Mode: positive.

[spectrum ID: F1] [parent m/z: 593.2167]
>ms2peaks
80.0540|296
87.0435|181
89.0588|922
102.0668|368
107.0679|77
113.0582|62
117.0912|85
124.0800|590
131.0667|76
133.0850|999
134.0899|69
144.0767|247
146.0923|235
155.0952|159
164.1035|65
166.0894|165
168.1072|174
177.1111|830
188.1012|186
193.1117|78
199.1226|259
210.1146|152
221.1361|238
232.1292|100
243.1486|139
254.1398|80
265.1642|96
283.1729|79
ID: Small ions: 89.0588 C4H9O2+, 87.0435 C4H7O2+. Commonly read as 89.0588 (polyethylene glycol unit), though other structures fit. Observed at 4.4 min.

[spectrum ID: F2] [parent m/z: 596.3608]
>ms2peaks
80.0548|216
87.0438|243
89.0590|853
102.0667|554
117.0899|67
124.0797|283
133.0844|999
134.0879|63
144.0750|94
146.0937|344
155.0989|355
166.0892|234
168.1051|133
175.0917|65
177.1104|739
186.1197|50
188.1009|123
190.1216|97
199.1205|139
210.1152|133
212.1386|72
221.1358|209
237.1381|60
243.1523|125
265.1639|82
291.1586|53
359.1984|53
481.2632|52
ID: Small ions: 89.0590 C4H9O2+, 87.0438 C4H7O2+. Commonly read as 89.0590 (polyethylene glycol unit), though other structures fit. Observed at 4.4 min.

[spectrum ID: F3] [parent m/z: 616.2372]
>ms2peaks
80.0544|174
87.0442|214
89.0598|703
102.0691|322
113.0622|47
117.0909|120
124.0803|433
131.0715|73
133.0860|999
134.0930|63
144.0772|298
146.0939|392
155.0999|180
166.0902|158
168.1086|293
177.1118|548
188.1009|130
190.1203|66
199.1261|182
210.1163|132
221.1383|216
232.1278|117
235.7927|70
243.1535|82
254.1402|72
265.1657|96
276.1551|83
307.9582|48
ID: Small ions: 89.0598 C4H9O2+, 87.0442 C4H7O2+. Commonly read as 89.0598 (polyethylene glycol unit), though other structures fit. Observed at 4.4 min.

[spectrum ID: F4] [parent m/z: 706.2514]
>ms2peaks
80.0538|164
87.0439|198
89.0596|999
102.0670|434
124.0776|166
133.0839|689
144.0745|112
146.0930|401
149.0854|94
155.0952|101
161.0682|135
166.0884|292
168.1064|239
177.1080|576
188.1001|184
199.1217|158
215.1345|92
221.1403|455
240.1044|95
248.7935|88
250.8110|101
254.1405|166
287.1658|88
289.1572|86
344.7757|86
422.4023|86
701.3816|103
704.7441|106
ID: Small ions: 89.0596 C4H9O2+, 87.0439 C4H7O2+. Commonly read as 89.0596 (polyethylene glycol unit), though other structures fit. Observed at 4.4 min.

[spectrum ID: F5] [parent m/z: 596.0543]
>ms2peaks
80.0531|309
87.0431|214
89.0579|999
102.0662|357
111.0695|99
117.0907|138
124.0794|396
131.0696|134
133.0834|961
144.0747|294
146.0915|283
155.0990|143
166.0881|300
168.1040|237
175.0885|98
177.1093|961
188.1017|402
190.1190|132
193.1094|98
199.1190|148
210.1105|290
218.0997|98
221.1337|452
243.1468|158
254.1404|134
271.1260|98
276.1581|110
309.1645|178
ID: Small ions: 146.0915 C5H12N3O2+, 87.0431 C4H7O2+. Observed at 4.4 min.

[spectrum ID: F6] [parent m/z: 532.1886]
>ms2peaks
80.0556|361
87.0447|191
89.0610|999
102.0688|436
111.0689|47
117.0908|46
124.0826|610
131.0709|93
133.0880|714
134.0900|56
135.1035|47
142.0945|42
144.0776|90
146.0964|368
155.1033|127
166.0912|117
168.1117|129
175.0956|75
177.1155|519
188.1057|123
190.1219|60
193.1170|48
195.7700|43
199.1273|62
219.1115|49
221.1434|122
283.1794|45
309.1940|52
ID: Small ions: 146.0964 C10H12N+, 89.0610 C4H9O2+, 87.0447 C4H7O2+. Commonly read as 89.0610 (polyethylene glycol unit), though other structures fit. Observed at 4.3 min.

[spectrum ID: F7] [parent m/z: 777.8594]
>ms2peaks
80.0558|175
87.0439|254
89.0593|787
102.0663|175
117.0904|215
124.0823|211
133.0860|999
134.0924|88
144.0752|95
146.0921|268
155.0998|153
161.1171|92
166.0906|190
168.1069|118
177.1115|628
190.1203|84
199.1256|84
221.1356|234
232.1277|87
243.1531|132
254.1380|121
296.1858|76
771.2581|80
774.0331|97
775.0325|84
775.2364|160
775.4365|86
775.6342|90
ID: Small ions: 89.0593 C4H9O2+, 87.0439 C4H7O2+. Commonly read as 89.0593 (polyethylene glycol unit), though other structures fit. Observed at 4.4 min.

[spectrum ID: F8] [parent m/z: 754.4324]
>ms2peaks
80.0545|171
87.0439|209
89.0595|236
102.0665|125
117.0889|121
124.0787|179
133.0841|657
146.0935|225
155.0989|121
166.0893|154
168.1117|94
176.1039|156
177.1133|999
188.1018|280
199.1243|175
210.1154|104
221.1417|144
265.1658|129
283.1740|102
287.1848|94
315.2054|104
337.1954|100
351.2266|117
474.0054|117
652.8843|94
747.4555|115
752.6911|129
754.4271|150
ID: Small ions: 89.0595 C4H9O2+, 87.0439 C4H7O2+. Commonly read as 89.0595 (polyethylene glycol unit), though other structures fit. Observed at 4.2 min.

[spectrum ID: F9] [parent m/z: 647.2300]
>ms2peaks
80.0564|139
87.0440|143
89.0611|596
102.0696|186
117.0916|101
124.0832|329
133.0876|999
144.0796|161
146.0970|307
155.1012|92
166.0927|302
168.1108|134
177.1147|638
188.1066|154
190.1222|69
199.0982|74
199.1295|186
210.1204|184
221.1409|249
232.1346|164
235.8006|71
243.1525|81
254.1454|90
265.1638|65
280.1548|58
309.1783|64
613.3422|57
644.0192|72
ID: Small ions: 146.0970 C10H12N+, 89.0611 C4H9O2+, 87.0440 C4H7O2+. Commonly read as 89.0611 (polyethylene glycol unit), though other structures fit. Observed at 4.3 min.

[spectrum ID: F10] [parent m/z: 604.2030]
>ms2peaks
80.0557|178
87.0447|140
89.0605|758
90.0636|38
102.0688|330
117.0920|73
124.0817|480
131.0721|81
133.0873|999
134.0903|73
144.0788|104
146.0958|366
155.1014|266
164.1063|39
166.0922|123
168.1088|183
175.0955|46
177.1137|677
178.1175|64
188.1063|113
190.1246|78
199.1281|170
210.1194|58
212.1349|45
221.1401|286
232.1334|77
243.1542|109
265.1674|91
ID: Small ions: 117.0920 C6H13O2+, 89.0605 C4H9O2+, 87.0447 C4H7O2+. Commonly read as 89.0605 (polyethylene glycol unit), though other structures fit. Observed at 4.3 min.

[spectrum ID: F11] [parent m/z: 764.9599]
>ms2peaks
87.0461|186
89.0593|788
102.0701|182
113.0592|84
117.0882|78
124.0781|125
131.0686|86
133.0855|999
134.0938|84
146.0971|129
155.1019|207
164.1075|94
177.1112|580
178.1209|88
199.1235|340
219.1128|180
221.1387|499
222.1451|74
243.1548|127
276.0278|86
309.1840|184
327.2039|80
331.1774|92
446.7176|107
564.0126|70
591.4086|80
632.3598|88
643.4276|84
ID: Small ions: 146.0971 C10H12N+, 89.0593 C4H9O2+. Commonly read as 89.0593 (polyethylene glycol unit), though other structures fit. Observed at 4.2 min.

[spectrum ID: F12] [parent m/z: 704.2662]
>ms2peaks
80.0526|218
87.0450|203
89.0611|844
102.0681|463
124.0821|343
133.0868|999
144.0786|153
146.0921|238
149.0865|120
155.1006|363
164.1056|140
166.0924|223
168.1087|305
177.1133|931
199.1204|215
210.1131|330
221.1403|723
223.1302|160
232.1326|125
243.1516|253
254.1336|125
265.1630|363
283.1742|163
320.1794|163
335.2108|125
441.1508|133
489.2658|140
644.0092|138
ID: Small ions: 89.0611 C4H9O2+, 87.0450 C4H7O2+. Commonly read as 89.0611 (polyethylene glycol unit), though other structures fit. Observed at 4.4 min.

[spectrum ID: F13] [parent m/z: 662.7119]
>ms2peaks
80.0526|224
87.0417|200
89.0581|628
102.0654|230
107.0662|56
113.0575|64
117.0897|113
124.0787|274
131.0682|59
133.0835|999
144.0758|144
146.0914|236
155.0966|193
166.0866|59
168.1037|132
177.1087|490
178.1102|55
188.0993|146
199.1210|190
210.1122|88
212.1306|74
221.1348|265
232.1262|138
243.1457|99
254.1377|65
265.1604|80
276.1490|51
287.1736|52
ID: Small ions: 146.0914 C5H12N3O2+, 144.0758 C5H10N3O2+, 102.0654 C3H8N3O+. Observed at 4.4 min.

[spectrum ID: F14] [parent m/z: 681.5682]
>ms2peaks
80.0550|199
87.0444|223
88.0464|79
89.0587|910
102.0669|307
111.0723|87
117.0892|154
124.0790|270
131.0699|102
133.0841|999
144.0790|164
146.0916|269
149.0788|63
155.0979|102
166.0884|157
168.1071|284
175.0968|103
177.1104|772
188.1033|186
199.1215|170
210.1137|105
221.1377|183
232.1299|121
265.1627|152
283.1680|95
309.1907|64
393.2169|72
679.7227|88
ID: Small ions: 146.0916 C5H12N3O2+, 89.0587 C4H9O2+, 87.0444 C4H7O2+. Commonly read as 89.0587 (polyethylene glycol unit), though other structures fit. Observed at 4.4 min.

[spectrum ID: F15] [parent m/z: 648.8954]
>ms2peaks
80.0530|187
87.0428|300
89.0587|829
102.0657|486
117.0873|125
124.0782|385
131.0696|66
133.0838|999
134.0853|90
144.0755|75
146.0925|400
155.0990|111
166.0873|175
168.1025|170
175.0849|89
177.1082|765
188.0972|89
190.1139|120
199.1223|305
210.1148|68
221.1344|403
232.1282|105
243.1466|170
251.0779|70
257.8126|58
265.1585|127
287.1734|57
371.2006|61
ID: Small ions: 102.0657 C3H8N3O+, 89.0587 C4H9O2+. Commonly read as 89.0587 (polyethylene glycol unit), though other structures fit. Observed at 4.4 min.

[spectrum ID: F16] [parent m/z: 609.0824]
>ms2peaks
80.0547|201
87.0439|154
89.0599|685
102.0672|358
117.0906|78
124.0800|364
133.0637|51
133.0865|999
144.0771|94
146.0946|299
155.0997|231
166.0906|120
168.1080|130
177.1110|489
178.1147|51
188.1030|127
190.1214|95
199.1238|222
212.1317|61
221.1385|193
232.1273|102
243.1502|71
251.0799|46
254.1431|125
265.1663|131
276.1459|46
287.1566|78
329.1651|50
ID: Small ions: 89.0599 C4H9O2+, 87.0439 C4H7O2+. Commonly read as 89.0599 (polyethylene glycol unit), though other structures fit. Observed at 4.4 min.

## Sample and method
Source: Homo sapiens
Mass spectrometer: impact
Study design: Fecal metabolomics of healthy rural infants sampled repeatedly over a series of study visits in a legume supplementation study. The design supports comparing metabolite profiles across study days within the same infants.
Extract: ethanol-water (9:1)
Clinical group: healthy
Material: feces
Time: day 18
Method: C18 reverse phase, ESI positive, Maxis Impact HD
Data set: Malawi Legume Study
Tags: Stool, metabolomics
